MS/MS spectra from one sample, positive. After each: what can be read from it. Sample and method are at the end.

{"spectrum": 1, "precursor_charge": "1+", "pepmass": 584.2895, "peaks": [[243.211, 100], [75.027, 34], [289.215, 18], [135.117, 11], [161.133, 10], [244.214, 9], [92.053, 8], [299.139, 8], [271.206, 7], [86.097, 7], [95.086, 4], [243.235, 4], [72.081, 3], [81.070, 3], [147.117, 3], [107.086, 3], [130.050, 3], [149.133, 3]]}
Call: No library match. Formula candidates: C29H46NO9S+ (score 0.58, explains 92%). Fragments with one fitting formula: 161.133 C12H17+, 135.117 C10H15+, 86.097 C5H12N+. RT = 291 s

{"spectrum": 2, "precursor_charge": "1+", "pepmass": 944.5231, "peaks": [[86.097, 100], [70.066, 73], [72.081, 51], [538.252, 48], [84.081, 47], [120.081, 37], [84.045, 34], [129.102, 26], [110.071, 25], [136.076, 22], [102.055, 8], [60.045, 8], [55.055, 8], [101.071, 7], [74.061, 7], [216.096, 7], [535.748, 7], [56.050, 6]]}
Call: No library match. No confident formula. Fragments with one fitting formula: 129.102 C6H13N2O+, 120.081 C8H10N+, 110.071 C5H8N3+, 86.097 C5H12N+, 84.081 C5H10N+, 84.045 C4H6NO+, 72.081 C4H10N+, 70.066 C4H8N+. RT = 286 s

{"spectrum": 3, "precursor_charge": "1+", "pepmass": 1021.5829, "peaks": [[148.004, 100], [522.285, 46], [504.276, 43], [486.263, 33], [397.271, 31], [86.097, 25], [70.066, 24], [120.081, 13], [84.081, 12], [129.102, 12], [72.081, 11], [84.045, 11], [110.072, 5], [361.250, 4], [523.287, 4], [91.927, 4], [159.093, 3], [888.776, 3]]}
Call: Composition C52H90N2NaO12S2+; not identified further. This scan alone may not settle the call. RT = 282 s.
Candidates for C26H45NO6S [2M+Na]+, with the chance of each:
  Taurodeoxycholic acid, CC(CCC(=O)NCCS(=O)(=O)O)C1CCC2C3CCC4CC(O)CCC4(C)C3CC(O)C12C 30%
  Taurochenodeoxycholic acid, CC(CCC(=O)NCCS(=O)(=O)O)C1CCC2C3C(O)CC4CC(O)CCC4(C)C3CCC12C 4%
  CC(CCC(=O)NCCS(=O)(=O)O)C1CCC2C1C(C)CC1C2C(O)CC2CC(O)CCC21C 3%
  other 63%

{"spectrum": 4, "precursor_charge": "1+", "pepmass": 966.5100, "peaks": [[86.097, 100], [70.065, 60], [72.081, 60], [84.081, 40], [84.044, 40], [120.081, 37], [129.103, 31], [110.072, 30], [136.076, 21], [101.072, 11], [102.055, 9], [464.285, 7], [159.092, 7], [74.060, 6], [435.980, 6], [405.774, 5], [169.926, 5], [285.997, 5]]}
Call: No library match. No confident formula. Fragments with one fitting formula: 129.103 C6H13N2O+, 120.081 C8H10N+, 110.072 C5H8N3+, 86.097 C5H12N+, 84.081 C5H10N+, 84.044 C4H6NO+, 72.081 C4H10N+, 70.065 C4H8N+. RT = 283 s

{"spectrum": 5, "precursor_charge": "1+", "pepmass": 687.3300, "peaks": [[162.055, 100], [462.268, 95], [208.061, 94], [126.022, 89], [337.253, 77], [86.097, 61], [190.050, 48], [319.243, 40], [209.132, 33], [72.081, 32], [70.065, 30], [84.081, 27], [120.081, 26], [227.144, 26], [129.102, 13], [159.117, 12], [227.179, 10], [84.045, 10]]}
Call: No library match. No confident formula. Fragments with one fitting formula: 159.117 C12H15+, 120.081 C8H10N+, 86.097 C5H12N+, 84.081 C5H10N+, 84.045 C4H6NO+, 72.081 C4H10N+, 70.065 C4H8N+. RT = 285 s

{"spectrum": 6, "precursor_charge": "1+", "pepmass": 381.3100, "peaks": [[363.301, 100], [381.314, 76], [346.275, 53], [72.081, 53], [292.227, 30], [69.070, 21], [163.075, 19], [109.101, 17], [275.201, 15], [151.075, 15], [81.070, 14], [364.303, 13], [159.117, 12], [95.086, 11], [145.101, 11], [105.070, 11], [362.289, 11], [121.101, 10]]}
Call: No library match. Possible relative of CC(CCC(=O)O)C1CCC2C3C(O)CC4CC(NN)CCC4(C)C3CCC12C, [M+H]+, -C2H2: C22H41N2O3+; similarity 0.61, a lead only. Formula candidates: C22H41N2O3+ (score 0.88, explains 88%). If right, neutral C22H40N2O3, [M+H]+. Assuming C22H41N2O3+: assigned ions: 363.301 C22H39N2O2+, 346.275 C22H36NO2+. RT = 284 s

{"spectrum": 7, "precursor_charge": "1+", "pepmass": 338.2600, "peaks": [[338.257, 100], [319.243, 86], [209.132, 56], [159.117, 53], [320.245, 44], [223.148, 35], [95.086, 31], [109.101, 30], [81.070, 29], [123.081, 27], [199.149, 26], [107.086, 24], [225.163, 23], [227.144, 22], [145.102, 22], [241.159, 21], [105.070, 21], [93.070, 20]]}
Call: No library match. No confident formula. Fragments with one fitting formula: 159.117 C12H15+, 145.102 C11H13+, 123.081 C8H11O+, 109.101 C8H13+, 107.086 C8H11+, 105.070 C8H9+, 95.086 C7H11+, 81.070 C6H9+. RT = 285 s

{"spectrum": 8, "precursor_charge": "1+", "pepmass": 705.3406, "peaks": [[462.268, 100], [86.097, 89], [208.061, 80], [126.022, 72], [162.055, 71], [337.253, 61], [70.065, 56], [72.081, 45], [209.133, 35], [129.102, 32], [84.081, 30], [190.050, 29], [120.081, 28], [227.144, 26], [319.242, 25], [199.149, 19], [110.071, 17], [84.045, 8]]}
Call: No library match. Formula candidates: C36H53N2O10S+ (score 0.16, explains 97%). Fragments with one fitting formula: 129.102 C6H13N2O+, 120.081 C8H10N+, 110.071 C5H8N3+, 86.097 C5H12N+, 84.081 C5H10N+, 84.045 C4H6NO+, 72.081 C4H10N+, 70.065 C4H8N+. RT = 284 s

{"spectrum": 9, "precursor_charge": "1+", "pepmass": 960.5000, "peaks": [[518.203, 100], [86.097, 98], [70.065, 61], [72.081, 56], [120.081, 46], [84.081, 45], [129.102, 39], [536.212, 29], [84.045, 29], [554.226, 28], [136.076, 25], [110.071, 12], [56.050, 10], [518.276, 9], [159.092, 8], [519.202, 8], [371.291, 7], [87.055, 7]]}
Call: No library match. No confident formula. Fragments with one fitting formula: 136.076 C8H10NO+, 129.102 C6H13N2O+, 120.081 C8H10N+, 86.097 C5H12N+, 84.081 C5H10N+, 84.045 C4H6NO+, 72.081 C4H10N+, 70.065 C4H8N+. RT = 285 s

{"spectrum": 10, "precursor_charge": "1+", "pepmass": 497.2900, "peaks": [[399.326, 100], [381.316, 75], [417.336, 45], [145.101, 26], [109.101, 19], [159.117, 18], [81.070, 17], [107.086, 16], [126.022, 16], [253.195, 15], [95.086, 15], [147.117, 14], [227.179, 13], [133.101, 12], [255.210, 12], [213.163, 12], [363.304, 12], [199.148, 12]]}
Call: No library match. No confident formula. Fragments with one fitting formula: 159.117 C12H15+, 147.117 C11H15+, 145.101 C11H13+, 133.101 C10H13+, 109.101 C8H13+, 107.086 C8H11+, 95.086 C7H11+, 81.070 C6H9+. RT = 284 s

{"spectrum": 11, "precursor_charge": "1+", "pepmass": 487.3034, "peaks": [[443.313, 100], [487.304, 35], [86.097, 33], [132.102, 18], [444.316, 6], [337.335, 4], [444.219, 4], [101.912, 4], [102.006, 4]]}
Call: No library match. No confident formula. Losses from the precursor: CO2 to 443.313. Fragments with one fitting formula: 132.102 C6H14NO2+, 86.097 C5H12N+. RT = 290 s

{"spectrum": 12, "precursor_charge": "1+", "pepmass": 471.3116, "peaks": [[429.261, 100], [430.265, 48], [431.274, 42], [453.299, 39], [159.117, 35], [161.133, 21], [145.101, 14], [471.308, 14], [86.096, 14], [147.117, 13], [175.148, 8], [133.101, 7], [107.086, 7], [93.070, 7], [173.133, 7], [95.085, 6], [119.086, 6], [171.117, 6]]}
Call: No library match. No confident formula. Fragments with one fitting formula: 173.133 C13H17+, 161.133 C12H17+, 159.117 C12H15+, 147.117 C11H15+, 133.101 C10H13+, 107.086 C8H11+, 93.070 C7H9+, 86.096 C5H12N+. RT = 288 s

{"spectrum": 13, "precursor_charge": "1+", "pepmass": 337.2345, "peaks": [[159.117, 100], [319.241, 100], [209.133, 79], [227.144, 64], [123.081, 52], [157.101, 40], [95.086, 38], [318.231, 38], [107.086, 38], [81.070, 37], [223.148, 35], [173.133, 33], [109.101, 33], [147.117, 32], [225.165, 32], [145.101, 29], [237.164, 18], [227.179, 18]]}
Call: Likely formula C18H34O4 ([M+Na]+, ion C18H34NaO4+). This scan alone may not settle the call. RT = 289 s

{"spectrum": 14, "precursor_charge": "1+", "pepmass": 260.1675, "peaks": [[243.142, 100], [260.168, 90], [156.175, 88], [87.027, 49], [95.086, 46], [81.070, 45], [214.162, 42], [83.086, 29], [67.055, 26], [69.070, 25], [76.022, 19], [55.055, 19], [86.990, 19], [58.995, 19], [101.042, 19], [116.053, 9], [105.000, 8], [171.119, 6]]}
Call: Tentatively 2-nonyl-1,3-thiazolidine-4-carboxylic acid, CCCCCCCCCC1NC(C(=O)O)CS1 (C13H25NO2S, [M+H]+). Class: Carboxylic acids and derivatives. RT = 285 s.
Candidates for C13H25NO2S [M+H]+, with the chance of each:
  2-nonyl-1,3-thiazolidine-4-carboxylic acid, CCCCCCCCCC1NC(C(=O)O)CS1 58%
  other 42%

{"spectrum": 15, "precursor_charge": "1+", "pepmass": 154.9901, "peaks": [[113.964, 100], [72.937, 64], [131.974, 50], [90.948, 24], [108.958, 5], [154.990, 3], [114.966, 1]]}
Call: Reads as inorganic or metal-containing ion. RT = 283 s

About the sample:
Source: Mus musculus
Mass spectrometer: Q Exactive
Method: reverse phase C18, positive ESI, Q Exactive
Material: jejunum
Extract: methanol-water (1:1)
Dataset: ABX 3D Mouse Plates 1-16
